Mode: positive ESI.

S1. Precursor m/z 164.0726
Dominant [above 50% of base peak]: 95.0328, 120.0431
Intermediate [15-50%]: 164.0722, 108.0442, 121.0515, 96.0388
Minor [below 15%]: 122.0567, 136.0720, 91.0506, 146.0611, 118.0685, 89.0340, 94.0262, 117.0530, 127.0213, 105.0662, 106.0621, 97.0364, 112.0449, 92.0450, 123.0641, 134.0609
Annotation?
C9H10NO2+; most likely C9H9NO2 as [M+H]+. No structure assigned. Retention 7.0 min.

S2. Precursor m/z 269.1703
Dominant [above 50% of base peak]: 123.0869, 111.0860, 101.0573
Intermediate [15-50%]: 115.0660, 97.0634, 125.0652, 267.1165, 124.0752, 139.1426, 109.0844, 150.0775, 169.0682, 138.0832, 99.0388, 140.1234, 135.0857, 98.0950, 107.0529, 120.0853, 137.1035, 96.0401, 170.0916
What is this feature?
Fragments with one fitting formula: 98.0950 C6H12N+. Retention 6.9 min.

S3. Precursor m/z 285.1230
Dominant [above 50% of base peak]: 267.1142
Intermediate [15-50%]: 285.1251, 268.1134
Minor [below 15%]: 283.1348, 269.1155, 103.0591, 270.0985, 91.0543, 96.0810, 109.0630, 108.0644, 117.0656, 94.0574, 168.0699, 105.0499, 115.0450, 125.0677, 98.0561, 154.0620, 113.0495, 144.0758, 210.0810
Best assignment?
Losses from the precursor: H2O to 267.1142. Fragments with one fitting formula: 108.0644 C3H10NO3+, 96.0810 C6H10N+, 91.0543 C7H7+. Retention 6.9 min.

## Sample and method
Organism: Bacillus axarquiensis
Acquired on: micrOTOF-Q II
Insecticidal activity class: C
Extract: ethyl acetate
Medium: A1 liquid medium
Method: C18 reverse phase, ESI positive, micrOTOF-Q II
Material: bacterial culture extract
Dataset: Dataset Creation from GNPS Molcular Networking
Keywords: Marine, Bacteria
Accession: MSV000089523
